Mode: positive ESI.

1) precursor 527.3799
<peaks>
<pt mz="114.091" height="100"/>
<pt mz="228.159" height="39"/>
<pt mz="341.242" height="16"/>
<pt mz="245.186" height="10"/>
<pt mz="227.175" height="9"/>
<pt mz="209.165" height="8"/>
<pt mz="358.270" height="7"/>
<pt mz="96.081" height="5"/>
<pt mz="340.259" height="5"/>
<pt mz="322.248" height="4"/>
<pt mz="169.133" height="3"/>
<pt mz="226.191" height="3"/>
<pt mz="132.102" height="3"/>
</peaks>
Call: Small ions: 114.091 C6H12NO+, 96.081 C6H10N+. tR 137 s.

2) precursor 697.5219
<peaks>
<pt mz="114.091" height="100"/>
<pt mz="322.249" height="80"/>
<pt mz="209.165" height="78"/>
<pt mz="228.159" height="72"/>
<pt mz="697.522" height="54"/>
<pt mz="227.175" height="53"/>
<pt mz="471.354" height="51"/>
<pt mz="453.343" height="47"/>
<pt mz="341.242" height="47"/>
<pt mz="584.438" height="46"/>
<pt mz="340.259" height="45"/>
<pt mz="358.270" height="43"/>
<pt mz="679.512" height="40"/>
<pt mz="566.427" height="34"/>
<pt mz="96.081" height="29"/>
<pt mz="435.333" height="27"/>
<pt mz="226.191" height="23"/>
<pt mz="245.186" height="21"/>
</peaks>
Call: Small ions: 114.091 C6H12NO+, 96.081 C6H10N+. tR 121 s.

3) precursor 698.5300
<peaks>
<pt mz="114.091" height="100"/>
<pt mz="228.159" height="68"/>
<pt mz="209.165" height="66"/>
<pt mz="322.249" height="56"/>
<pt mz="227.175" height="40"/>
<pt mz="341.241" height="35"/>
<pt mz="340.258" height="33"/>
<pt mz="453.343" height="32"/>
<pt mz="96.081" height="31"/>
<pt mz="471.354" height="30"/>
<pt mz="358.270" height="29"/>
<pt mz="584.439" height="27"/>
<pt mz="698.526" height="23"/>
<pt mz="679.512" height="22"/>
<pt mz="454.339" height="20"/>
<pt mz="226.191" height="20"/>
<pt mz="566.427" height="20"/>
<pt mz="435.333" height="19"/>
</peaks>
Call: Small ions: 114.091 C6H12NO+, 96.081 C6H10N+. tR 121 s.

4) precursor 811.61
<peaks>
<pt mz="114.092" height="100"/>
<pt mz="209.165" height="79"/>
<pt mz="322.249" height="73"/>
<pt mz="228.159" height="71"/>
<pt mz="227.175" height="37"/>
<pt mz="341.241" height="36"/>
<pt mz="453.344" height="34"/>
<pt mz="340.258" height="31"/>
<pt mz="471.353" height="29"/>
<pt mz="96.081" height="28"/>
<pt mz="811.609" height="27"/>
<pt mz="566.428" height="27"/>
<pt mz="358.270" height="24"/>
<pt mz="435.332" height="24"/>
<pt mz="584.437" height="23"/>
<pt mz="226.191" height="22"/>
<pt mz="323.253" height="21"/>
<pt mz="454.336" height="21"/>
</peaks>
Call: Ion C42H80N7O8+, likely [M+H]+ of C42H79N7O8; structure open. What was isolated is the M+1 isotope of that ion. tR 129 s.

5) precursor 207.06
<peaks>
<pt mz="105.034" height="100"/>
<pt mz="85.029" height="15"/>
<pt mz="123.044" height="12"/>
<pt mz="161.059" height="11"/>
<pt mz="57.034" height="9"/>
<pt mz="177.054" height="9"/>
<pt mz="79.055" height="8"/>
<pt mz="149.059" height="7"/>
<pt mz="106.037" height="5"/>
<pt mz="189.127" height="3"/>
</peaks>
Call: Small ions: 79.055 C6H7+. tR 141 s.

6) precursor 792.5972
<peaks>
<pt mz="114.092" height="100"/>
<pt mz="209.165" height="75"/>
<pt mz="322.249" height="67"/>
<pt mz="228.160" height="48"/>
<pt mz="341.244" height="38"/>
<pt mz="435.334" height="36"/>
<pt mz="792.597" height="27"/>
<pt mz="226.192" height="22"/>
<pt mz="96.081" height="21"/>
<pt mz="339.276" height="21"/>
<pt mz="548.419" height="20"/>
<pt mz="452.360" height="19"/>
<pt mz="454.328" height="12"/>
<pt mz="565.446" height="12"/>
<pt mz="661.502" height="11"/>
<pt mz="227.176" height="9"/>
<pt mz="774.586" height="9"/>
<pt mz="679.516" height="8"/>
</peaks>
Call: Small ions: 114.092 C6H12NO+, 96.081 C6H10N+. tR 143 s.

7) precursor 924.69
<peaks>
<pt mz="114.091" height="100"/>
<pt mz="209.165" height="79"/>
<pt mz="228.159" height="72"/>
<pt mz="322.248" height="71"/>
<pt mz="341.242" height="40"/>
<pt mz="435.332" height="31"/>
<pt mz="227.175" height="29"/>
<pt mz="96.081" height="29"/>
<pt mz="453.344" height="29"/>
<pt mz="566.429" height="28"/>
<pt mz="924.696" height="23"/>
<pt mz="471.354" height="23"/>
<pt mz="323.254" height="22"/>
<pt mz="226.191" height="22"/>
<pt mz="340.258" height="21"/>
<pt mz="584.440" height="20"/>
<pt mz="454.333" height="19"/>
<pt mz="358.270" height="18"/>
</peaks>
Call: Ion C48H91N8O9+, likely [M+H]+ of C48H90N8O9; structure open. What was isolated is the M+1 isotope of that ion. tR 135 s.

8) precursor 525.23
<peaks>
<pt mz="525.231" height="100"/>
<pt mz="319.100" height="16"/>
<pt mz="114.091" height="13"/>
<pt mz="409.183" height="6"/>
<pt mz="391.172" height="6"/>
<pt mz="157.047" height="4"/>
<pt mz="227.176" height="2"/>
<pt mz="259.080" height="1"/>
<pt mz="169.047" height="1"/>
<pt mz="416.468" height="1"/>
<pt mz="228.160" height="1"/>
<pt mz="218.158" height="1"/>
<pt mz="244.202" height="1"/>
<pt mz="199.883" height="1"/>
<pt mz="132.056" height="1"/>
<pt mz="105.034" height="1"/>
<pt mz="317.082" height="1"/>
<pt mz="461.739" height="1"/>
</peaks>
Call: Small ions: 132.056 C7H6N3+, 114.091 C6H12NO+. tR 122 s.

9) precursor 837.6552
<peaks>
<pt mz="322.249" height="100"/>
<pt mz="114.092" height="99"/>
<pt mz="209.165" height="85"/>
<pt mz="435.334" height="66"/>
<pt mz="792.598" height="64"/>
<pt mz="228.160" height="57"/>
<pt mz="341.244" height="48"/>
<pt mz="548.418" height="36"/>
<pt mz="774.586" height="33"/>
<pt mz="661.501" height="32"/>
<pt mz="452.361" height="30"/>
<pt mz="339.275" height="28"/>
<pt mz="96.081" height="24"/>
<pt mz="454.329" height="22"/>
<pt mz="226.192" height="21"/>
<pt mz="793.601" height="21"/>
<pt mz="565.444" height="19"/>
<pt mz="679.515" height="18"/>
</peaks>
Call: Small ions: 114.092 C6H12NO+. tR 144 s.

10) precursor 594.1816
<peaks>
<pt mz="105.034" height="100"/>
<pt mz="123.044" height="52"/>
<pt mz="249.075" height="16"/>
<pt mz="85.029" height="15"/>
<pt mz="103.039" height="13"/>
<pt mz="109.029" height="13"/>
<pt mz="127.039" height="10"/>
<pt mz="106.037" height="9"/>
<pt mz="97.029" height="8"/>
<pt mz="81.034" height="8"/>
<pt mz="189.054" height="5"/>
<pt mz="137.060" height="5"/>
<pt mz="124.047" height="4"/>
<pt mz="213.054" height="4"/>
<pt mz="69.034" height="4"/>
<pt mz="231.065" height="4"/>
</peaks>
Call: Small ions: 127.039 C6H7O3+, 123.044 C7H7O2+, 109.029 C6H5O2+, 103.039 C4H7O3+, 97.029 C5H5O2+, 85.029 C4H5O2+, 81.034 C5H5O+. tR 145 s.

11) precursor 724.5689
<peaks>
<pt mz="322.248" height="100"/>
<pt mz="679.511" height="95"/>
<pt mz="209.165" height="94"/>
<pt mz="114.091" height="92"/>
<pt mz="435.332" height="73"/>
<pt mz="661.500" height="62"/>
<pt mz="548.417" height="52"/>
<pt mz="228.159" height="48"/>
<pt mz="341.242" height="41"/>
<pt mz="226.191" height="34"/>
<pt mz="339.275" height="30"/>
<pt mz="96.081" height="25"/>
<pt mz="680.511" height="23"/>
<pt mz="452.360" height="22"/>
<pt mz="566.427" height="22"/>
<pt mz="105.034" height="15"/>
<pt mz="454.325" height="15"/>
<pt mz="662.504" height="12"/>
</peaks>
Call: Small ions: 114.091 C6H12NO+, 96.081 C6H10N+. tR 137 s.

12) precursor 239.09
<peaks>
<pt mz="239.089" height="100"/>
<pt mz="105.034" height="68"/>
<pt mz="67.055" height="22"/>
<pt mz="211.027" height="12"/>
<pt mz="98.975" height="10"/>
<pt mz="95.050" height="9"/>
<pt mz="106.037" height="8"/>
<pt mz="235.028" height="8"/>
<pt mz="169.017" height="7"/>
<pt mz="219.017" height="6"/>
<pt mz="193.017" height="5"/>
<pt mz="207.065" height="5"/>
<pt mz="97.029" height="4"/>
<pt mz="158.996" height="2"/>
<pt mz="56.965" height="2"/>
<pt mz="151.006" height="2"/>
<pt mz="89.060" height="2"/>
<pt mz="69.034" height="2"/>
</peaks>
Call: Small ions: 97.029 C5H5O2+, 95.050 C6H7O+, 67.055 C5H7+. tR 127 s.

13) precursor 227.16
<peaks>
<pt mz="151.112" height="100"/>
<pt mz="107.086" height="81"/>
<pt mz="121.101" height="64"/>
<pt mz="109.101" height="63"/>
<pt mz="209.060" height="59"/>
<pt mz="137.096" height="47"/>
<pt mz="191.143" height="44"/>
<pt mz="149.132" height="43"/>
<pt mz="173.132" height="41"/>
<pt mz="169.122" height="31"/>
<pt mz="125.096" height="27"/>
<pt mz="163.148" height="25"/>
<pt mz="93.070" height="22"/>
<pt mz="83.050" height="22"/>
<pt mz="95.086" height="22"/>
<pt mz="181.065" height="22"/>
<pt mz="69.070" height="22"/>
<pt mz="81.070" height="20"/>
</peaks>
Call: Small ions: 93.070 C7H9+, 81.070 C6H9+, 69.070 C5H9+. tR 130 s.

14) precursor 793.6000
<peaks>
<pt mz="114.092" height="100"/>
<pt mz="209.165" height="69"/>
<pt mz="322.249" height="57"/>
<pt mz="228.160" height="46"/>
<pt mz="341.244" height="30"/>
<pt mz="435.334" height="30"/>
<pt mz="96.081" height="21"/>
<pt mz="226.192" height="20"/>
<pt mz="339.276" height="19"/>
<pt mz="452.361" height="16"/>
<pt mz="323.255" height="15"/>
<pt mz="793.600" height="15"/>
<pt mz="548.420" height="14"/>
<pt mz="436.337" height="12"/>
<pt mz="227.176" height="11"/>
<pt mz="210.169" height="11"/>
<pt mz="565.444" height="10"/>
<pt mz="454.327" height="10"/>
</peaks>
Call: Small ions: 114.092 C6H12NO+, 96.081 C6H10N+. tR 144 s.

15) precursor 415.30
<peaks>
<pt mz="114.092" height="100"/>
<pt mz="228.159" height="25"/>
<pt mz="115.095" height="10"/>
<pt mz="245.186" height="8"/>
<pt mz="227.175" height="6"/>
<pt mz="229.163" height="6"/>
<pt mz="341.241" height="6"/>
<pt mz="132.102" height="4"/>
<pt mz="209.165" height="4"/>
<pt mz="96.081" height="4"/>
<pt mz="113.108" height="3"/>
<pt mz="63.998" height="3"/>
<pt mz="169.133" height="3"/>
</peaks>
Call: Ion C21H40N3O5+, likely [M+H]+ of C21H39N3O5; structure open. What was isolated is the M+1 isotope of that ion. tR 127 s.

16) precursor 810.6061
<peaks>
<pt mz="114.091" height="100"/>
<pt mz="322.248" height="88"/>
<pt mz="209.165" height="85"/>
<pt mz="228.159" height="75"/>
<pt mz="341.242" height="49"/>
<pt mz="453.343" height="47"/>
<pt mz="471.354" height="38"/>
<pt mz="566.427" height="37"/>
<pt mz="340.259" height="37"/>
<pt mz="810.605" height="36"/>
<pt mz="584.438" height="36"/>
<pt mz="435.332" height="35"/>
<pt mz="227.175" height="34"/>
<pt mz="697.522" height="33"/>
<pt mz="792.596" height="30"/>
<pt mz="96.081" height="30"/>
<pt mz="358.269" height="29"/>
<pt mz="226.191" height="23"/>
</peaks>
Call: Small ions: 114.091 C6H12NO+, 96.081 C6H10N+. tR 128 s.

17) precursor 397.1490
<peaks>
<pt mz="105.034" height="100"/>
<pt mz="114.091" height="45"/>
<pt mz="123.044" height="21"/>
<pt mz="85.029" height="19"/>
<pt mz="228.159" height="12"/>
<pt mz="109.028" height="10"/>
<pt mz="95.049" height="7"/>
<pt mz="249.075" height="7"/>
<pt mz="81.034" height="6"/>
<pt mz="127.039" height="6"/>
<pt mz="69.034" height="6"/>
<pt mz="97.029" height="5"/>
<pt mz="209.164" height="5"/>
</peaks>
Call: Small ions: 127.039 C6H7O3+, 123.044 C7H7O2+, 114.091 C6H12NO+, 109.028 C6H5O2+, 95.049 C6H7O+, 85.029 C4H5O2+, 81.034 C5H5O+, 69.034 C4H5O+. tR 128 s.

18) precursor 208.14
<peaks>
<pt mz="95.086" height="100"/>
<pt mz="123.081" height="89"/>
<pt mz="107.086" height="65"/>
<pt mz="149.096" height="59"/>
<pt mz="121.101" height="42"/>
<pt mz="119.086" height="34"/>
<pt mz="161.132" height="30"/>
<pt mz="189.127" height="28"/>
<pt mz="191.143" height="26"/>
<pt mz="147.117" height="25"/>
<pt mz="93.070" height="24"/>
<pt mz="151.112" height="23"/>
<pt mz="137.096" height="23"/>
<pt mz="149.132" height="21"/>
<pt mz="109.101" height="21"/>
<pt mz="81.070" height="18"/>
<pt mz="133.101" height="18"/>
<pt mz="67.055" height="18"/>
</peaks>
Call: No confident match or formula. tR 119 s.

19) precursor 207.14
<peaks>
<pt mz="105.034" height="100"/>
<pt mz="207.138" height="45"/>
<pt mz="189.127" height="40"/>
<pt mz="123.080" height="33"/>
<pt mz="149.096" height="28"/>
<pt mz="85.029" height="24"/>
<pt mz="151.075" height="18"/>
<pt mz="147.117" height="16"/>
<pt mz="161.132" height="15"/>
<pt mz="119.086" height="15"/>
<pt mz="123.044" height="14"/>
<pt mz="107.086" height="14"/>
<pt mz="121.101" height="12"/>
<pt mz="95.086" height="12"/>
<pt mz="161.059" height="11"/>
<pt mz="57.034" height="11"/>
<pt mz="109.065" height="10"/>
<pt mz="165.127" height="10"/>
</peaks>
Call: Small ions: 123.044 C7H7O2+, 109.065 C7H9O+, 107.086 C8H11+, 95.086 C7H11+, 85.029 C4H5O2+. tR 132 s.

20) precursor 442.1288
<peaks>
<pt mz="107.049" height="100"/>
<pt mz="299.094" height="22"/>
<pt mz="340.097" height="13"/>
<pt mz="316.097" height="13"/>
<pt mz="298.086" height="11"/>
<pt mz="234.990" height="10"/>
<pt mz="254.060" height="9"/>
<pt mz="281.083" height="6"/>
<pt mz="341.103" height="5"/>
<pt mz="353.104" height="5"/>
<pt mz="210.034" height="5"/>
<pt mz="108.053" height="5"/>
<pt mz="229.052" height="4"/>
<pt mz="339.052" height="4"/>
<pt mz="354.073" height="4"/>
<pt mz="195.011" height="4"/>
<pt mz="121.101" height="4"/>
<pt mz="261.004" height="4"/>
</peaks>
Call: Small ions: 107.049 C7H7O+. tR 125 s.

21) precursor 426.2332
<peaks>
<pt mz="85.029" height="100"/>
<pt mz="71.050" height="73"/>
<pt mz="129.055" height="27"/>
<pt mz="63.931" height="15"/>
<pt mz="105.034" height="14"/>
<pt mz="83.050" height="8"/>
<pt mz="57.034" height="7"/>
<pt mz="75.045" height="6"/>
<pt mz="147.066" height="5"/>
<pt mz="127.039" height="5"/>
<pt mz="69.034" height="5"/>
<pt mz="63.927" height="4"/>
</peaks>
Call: Small ions: 147.066 C6H11O4+, 129.055 C6H9O3+, 127.039 C6H7O3+, 85.029 C4H5O2+, 83.050 C5H7O+, 71.050 C4H7O+. tR 120 s.

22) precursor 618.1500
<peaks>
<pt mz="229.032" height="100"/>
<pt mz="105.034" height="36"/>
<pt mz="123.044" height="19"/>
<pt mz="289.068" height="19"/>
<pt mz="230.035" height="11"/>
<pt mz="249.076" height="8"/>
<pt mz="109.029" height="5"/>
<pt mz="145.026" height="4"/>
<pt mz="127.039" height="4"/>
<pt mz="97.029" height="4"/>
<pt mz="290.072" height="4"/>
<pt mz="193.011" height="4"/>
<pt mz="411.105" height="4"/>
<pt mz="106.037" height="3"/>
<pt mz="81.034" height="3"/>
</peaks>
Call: Ion C27H30NaO15+, likely [M+Na]+ of C27H30O15; structure open. What was isolated is the M+1 isotope of that ion. tR 132 s.

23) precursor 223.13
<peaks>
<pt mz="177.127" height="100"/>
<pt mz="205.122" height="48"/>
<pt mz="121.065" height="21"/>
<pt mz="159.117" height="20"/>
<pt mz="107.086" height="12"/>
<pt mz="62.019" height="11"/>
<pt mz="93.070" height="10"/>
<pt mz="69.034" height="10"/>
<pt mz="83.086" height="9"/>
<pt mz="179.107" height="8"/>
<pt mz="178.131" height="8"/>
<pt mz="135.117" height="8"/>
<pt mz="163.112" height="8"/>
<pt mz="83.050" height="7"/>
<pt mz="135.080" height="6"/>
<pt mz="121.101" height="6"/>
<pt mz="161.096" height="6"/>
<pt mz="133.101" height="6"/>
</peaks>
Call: Small ions: 83.086 C6H11+, 83.050 C5H7O+, 69.034 C4H5O+. tR 119 s.

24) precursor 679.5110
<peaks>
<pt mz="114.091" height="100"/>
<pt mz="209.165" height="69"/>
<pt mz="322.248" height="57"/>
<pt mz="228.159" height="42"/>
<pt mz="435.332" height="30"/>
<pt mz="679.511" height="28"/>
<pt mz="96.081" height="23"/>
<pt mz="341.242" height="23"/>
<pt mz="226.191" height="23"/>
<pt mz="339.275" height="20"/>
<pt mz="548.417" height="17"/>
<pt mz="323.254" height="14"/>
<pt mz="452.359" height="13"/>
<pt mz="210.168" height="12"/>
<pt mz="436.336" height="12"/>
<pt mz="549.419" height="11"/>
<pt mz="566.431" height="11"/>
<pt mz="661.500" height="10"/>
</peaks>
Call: Small ions: 114.091 C6H12NO+, 96.081 C6H10N+. tR 137 s.

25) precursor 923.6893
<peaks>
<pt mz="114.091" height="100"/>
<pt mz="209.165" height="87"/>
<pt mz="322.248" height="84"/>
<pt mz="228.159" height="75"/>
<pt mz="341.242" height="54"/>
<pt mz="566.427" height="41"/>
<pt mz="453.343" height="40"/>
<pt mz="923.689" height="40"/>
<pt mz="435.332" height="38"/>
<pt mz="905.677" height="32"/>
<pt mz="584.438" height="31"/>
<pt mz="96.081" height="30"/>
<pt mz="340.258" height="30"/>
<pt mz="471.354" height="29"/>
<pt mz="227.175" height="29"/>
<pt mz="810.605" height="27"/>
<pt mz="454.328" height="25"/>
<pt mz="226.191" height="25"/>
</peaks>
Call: Small ions: 114.091 C6H12NO+, 96.081 C6H10N+. tR 134 s.

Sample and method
Source: Euphorbiaceae
Mass spectrometer: Q-Exactive Plus
Preparation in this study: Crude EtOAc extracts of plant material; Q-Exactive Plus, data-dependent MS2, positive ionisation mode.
Method: Q-Exactive Plus, ddMS2, positive mode
Extract: ethyl acetate
Setting: New Caledonia
Material: plant crude extract
Dataset: New Caledonian Euphorbiaceae part1
Repository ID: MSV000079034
